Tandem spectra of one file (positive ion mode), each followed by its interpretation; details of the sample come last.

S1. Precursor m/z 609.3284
303.1699; 100.0 = C17H23N2O3+ / 180.1012; 100.0 = C10H14NO2+ / 609.3264; 35.9 / 133.0864; 33.3 / 177.1116; 28.1 / 484.2433; 26.0 = C26H34N3O6+ / 89.0602; 25.8 / 304.1736; 19.8 / 155.0992; 18.8 / 124.0794; 13.6 / 181.1059; 13.1 / 199.1252; 10.5 / 221.1359; 9.8 / 485.2475; 8.2 / 166.0922; 7.7 / 80.0557; 7.4 / 287.1415; 7.1 / 265.1690; 5.9 = C18H21N2+
Which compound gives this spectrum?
Ion C33H45N4O7+, likely [M+H]+ of C33H44N4O7; structure open. Likely class: Tetrapyrroles and derivatives. Estimated probability 0.80. Elutes at 3.8 min.

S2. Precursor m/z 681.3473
343.1637; 100.0 / 391.1833; 86.4 / 266.1010; 49.5 = C11H14N4O4+• / 681.3485; 43.6 = C34H50N4NaO9+ precursor / 331.1645; 41.6 = C18H23N2O4+ / 556.2649; 38.2 / 208.0976; 28.0 = C11H14NO3+ / 344.1688; 25.4 / 392.1877; 23.7 / 291.1677; 20.8 = C14H24N2NaO3+ / 373.1767; 16.7 / 383.1591; 15.0 = C21H23N2O5+ / 591.3143; 13.4 = C31H44N4NaO6+ (C3H6O3 lost) / 332.1679; 12.2 / 538.2534; 10.9 / 415.1805; 10.4 = C15H28N4NaO8+ / 557.2675; 10.2 / 468.2506; 8.4 = C29H35NNaO3+
What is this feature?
Ion formula probably C34H50N4NaO9+. This ion alone may not settle the call. Estimated probability 0.52. Elutes at 3.9 min.

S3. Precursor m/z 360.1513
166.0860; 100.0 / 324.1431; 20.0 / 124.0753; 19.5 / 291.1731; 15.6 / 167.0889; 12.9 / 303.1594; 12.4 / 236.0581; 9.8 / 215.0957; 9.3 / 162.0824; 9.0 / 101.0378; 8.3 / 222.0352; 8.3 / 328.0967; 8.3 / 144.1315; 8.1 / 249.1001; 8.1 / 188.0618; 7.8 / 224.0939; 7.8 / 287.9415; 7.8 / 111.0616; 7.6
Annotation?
Fragments with one fitting formula: 124.0753 C7H10NO+. Elutes at 3.9 min.

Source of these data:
Source: Homo sapiens
Instrument: impact
Sample: time: day 18; extract: ethanol-water (9:1); method: C18 reverse phase, ESI positive, Maxis Impact HD; material: feces; clinical group: healthy
Title: Malawi Legume Study
